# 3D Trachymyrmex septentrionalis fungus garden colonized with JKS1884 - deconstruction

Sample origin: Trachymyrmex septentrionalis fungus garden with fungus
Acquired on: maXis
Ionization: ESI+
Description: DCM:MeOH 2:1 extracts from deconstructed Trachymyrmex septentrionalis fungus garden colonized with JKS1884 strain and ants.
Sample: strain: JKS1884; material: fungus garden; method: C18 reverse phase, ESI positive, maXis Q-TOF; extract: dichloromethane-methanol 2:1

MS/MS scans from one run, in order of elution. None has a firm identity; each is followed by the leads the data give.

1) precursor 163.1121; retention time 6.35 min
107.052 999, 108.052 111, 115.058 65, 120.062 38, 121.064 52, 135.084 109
The ion is C11H15O+. Possibly formed in the source. Much of the strong signal is not assigned to this ion.

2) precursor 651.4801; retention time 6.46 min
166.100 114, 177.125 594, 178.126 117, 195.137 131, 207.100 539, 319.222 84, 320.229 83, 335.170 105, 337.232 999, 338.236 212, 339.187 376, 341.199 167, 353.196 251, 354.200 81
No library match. No confident formula.

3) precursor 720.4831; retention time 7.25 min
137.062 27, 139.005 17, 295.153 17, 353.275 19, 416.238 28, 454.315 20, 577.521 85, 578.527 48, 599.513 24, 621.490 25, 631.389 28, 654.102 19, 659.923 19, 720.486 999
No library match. No confident formula.

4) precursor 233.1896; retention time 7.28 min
104.063 41, 107.050 999 <C7H7O+>, 108.052 88, 113.964 28, 121.065 35, 135.082 402, 136.090 29, 149.091 33, 163.117 153, 163.985 31, 164.989 28, 169.986 38, 190.130 32, 231.148 52
Tentative composition C16H25O+. This spectrum alone may not be enough to confirm it.

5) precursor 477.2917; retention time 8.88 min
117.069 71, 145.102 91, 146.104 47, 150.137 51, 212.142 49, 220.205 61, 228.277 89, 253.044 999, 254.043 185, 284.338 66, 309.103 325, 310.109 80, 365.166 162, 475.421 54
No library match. No confident formula. Small ions: 145.102 C11H13+, 117.069 C9H9+.
